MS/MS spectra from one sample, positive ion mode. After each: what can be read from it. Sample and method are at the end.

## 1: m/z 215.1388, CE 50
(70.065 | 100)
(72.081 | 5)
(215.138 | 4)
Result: [M+H]+ of C10H18N2O3; probably H-Pro-Val-OH, CC(C)C(NC(=O)C1CCCN1)C(=O)O or a near isomer. Likely class: Carboxylic acids and derivatives. Confidence 0.77. It comes off at 713 s.
Assigned peaks: 215.138: precursor; 72.081: C4H10N+; 70.065: C4H8N+
Chance of each structure for C10H18N2O3 [M+H]+: H-Pro-Val-OH, CC(C)C(NC(=O)C1CCCN1)C(=O)O, p=77%; none of these, p=23%

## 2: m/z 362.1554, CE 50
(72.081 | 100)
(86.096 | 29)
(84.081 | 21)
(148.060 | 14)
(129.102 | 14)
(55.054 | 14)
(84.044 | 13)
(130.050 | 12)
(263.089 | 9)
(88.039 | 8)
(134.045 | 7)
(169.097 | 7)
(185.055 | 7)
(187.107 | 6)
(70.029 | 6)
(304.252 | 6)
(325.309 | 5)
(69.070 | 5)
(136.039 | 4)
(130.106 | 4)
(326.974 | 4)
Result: Tentatively Val-Asp-Glu, CC(C)C(N)C(=O)NC(CC(=O)O)C(=O)NC(CCC(=O)O)C(=O)O or a related isomer (C14H23N3O8, [M+H]+). Likely class: Polypeptides. Confidence 0.62. It comes off at 713 s.
Assigned peaks: 187.107: C8H15N2O3+; 185.055: C7H9N2O4+; 169.097: C8H13N2O2+; 148.060: C5H10NO4+; 136.039: C7H6NO2+; 134.045: C4H8NO4+; 130.050: C5H8NO3+; 129.102: C6H13N2O+; 88.039: C3H6NO2+; 86.096: C5H12N+; 84.081: C5H10N+; 84.044: C4H6NO+; 72.081: C4H10N+; 70.029: C3H4NO+; 69.070: C5H9+; 55.054: C4H7+
Chance of each structure for C14H23N3O8 [M+H]+: Val-Asp-Glu, CC(C)C(N)C(=O)NC(CC(=O)O)C(=O)NC(CCC(=O)O)C(=O)O, p=62%; none of these, p=38%

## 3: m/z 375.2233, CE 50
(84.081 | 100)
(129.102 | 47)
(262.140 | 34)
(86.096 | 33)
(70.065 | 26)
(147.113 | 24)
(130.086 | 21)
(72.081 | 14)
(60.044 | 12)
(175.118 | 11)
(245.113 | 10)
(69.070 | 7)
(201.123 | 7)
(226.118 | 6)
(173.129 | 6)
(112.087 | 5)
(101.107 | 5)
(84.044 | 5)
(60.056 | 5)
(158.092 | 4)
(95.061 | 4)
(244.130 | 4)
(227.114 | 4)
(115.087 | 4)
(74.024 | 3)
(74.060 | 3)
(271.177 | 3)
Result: C16H31N4O6+; most likely C16H30N4O6 as [M+H]+. No structure assigned. Confidence 0.97. It comes off at 713 s.
Assigned peaks: 262.140: C10H20N3O5+; 245.113: C10H17N2O5+; 226.118: C10H16N3O3+; 201.123: C9H17N2O3+; 175.118: C6H15N4O2+; 173.129: C8H17N2O2+; 158.092: C6H12N3O2+; 147.113: C6H15N2O2+; 130.086: C6H12NO2+; 129.102: C6H13N2O+; 112.087: C5H10N3+; 101.107: C5H13N2+; 86.096: C5H12N+; 84.081: C5H10N+; 84.044: C4H6NO+; 72.081: C4H10N+; 70.065: C4H8N+; 69.070: C5H9+; 60.044: C2H6NO+
Chance of each structure for C16H30N4O6 [M+H]+: isoleucylaspartyllysine, CCC(C)C(N)C(=O)NC(CC(=O)O)C(=O)NC(CCCCN)C(=O)O, p=24%; leucylaspartyllysine, CC(C)CC(N)C(=O)NC(CC(=O)O)C(=O)NC(CCCCN)C(=O)O, p=7%; none of these, p=69%

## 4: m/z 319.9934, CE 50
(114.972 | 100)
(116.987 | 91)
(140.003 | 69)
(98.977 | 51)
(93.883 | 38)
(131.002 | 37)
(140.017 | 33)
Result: Likely inorganic or metal-containing ion. Confidence 0.65. It comes off at 713 s.

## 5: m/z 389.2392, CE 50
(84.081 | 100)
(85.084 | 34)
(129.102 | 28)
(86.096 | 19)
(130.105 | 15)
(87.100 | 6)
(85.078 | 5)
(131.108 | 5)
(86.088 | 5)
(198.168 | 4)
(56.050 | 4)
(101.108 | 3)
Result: Tentatively Lys-Ile-Glu, CCC(C)C(NC(=O)C(N)CCCCN)C(=O)NC(CCC(=O)O)C(=O)O or a related isomer (C17H32N4O6, [M+H]+). Confidence 0.51. It comes off at 713 s.
Assigned peaks: 129.102: C6H13N2O+; 86.096: C5H12N+; 84.081: C5H10N+
Chance of each structure for C17H32N4O6 [M+H]+: Lys-Ile-Glu, CCC(C)C(NC(=O)C(N)CCCCN)C(=O)NC(CCC(=O)O)C(=O)O, p=17%; Lys-Leu-Glu, CC(C)CC(NC(=O)C(N)CCCCN)C(=O)NC(CCC(=O)O)C(=O)O, p=6%; none of these, p=77%

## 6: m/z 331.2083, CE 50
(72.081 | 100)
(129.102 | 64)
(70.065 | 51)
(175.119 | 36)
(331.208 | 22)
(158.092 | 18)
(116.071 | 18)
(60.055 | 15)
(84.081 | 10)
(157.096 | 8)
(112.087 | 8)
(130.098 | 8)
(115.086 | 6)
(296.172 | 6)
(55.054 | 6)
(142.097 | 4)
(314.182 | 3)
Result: Tentatively glycylvalylarginine, CC(C)C(NC(=O)CN)C(=O)NC(CCCN=C(N)N)C(=O)O or a related isomer (C13H26N6O4, [M+H]+). Likely class: Polypeptides. Confidence 0.52. It comes off at 714 s.
Assigned peaks: 331.208: precursor; 296.172: C13H22N5O3+; 175.119: C6H15N4O2+; 158.092: C6H12N3O2+; 157.096: C7H13N2O2+; 130.098: C5H12N3O+; 129.102: C6H13N2O+; 116.071: C5H10NO2+; 115.086: C5H11N2O+; 112.087: C5H10N3+; 84.081: C5H10N+; 72.081: C4H10N+; 70.065: C4H8N+; 55.054: C4H7+
Chance of each structure for C13H26N6O4 [M+H]+: glycylvalylarginine, CC(C)C(NC(=O)CN)C(=O)NC(CCCN=C(N)N)C(=O)O, p=52%; none of these, p=48%

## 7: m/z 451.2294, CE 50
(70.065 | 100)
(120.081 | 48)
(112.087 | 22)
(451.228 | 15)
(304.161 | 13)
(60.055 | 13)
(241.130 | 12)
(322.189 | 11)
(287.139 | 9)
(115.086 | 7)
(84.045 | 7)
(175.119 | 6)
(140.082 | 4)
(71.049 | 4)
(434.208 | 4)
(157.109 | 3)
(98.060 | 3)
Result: Tentatively Arg-Phe-Glu, NC(N)=NCCCC(N)C(=O)NC(Cc1ccccc1)C(=O)NC(CCC(=O)O)C(=O)O or a related isomer (C20H30N6O6, [M+H]+). Confidence 0.52. It comes off at 714 s.
Assigned peaks: 451.228: precursor; 304.161: C11H22N5O5+; 287.139: C16H19N2O3+; 241.130: C10H17N4O3+; 175.119: C6H15N4O2+; 140.082: C6H10N3O+; 120.081: C8H10N+; 115.086: C5H11N2O+; 112.087: C5H10N3+; 84.045: C4H6NO+; 71.049: C4H7O+; 70.065: C4H8N+

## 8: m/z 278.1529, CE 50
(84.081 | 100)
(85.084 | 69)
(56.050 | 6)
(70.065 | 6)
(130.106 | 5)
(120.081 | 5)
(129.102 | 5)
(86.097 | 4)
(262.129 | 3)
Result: C11H24N3O3S+; most likely C11H23N3O3S as [M+H]+. No structure assigned. Confidence 0.84. It comes off at 714 s.
Assigned peaks: 129.102: C6H13N2O+; 120.081: C8H10N+; 86.097: C5H12N+; 84.081: C5H10N+; 70.065: C4H8N+; 56.050: C3H6N+
Chance of each structure for C11H23N3O3S [M+H]+: Lys-Met, CSCCC(NC(=O)C(N)CCCCN)C(=O)O, p=30%; none of these, p=70%

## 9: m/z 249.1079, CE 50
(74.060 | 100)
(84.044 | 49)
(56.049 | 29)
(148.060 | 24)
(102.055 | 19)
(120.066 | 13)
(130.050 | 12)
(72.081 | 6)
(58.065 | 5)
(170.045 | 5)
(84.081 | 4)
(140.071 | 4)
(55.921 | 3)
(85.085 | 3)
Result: [M+H]+ of C9H16N2O6; probably Thr-Glu, CC(O)C(N)C(=O)NC(CCC(=O)O)C(=O)O or a near isomer. Confidence 0.72. It comes off at 715 s.
Assigned peaks: 170.045: C7H8NO4+; 148.060: C5H10NO4+; 130.050: C5H8NO3+; 120.066: C4H10NO3+; 102.055: C4H8NO2+; 84.044: C4H6NO+; 74.060: C3H8NO+; 72.081: C4H10N+; 58.065: C3H8N+; 56.049: C3H6N+
Chance of each structure for C9H16N2O6 [M+H]+: Thr-Glu, CC(O)C(N)C(=O)NC(CCC(=O)O)C(=O)O, p=72%; none of these, p=28%

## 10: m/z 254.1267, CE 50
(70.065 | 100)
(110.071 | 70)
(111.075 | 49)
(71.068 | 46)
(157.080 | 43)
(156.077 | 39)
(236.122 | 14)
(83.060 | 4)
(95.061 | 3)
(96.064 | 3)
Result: Fragments with one fitting formula: 156.077 C6H10N3O2+, 110.071 C5H8N3+, 70.065 C4H8N+. Commonly read as 110.071 (histidine immonium), 70.065 (proline immonium), though other structures fit. The spectrum may be mixed. It comes off at 715 s.

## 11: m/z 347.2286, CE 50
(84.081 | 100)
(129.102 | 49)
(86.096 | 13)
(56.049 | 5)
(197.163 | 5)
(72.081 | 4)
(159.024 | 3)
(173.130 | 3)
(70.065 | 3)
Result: Tentatively Lys-Leu-Ser, CC(C)CC(NC(=O)C(N)CCCCN)C(=O)NC(CO)C(=O)O or a related isomer (C15H30N4O5, [M+H]+). Likely class: Polypeptides. Confidence 0.51. It comes off at 715 s.
Assigned peaks: 129.102: C6H13N2O+; 86.096: C5H12N+; 84.081: C5H10N+; 56.049: C3H6N+
Chance of each structure for C15H30N4O5 [M+H]+: Lys-Leu-Ser, CC(C)CC(NC(=O)C(N)CCCCN)C(=O)NC(CO)C(=O)O, p=21%; Lys-Ile-Ser, CCC(C)C(NC(=O)C(N)CCCCN)C(=O)NC(CO)C(=O)O, p=5%; none of these, p=74%

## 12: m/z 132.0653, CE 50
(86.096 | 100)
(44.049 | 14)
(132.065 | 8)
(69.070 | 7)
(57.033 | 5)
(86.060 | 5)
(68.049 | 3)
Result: The ion is C5H10NO3+. Some main peaks are unassigned, so the spectrum may be mixed. The spectrum may be mixed. It comes off at 716 s.

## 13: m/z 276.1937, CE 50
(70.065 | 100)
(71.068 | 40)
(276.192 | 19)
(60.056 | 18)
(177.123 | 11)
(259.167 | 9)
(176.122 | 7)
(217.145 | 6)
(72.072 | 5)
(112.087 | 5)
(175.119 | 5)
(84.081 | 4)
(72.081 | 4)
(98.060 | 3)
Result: C11H24N5O3+; most likely C11H23N5O3 as [M+H]+. No structure assigned. Likely class: Carboxylic acids and derivatives. The selected precursor is its M+2 isotope peak. Confidence 0.83. It comes off at 716 s.

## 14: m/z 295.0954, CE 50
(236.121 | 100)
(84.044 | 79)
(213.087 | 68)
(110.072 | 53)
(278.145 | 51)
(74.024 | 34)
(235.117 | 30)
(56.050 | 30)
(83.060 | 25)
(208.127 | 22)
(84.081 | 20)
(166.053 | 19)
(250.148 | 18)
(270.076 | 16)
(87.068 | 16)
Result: C10H19N2O6S+; most likely C10H18N2O6S as [M+H]+. No structure assigned. Confidence 0.84. The spectrum may be mixed. It comes off at 716 s.
Assigned peaks: 235.117: C10H19O6+; 213.087: C9H13N2O4+; 166.053: C5H12NO3S+; 84.081: C5H10N+; 84.044: C4H6NO+; 83.060: C4H7N2+; 74.024: C2H4NO2+; 56.050: C3H6N+
Chance of each structure for C10H18N2O6S [M+H]+: gamma-Glutamyl-methionine sulfoxide, C[S+]([O-])CCC(NC(=O)CCC(N)C(=O)O)C(=O)O, p=5%; C[S+]([O-])CCC(NC(=O)C(N)CCC(=O)O)C(=O)O, p=5%; none of these, p=90%

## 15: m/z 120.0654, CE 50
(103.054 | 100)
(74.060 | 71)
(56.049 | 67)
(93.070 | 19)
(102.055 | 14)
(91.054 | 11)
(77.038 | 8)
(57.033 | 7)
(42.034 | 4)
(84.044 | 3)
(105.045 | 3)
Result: The ion is C4H10NO3+. Likely class: Carboxylic acids and derivatives. Confidence 1.00. It comes off at 716 s.
Assigned peaks: 102.055: C4H8NO2+; 74.060: C3H8NO+; 57.033: C3H5O+; 56.049: C3H6N+

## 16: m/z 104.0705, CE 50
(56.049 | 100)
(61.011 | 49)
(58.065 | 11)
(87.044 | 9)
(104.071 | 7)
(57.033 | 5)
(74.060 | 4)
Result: C4H10NO2+; most likely C4H9NO2 as [M+H]+. No structure assigned. Confidence 0.86. It comes off at 717 s.
Assigned peaks: 104.071: precursor; 87.044: C4H7O2+; 58.065: C3H8N+; 57.033: C3H5O+; 56.049: C3H6N+
Chance of each structure for C4H9NO2 [M+H]+: (3-aminooxetan-3-yl)methanol, NC1(CO)COC1, p=11%; none of these, p=89%

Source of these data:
Acquired on: Thermo Orbitrap Exploris 240
Run type: pooled QC
Run details: material: Bacterial cells
Study: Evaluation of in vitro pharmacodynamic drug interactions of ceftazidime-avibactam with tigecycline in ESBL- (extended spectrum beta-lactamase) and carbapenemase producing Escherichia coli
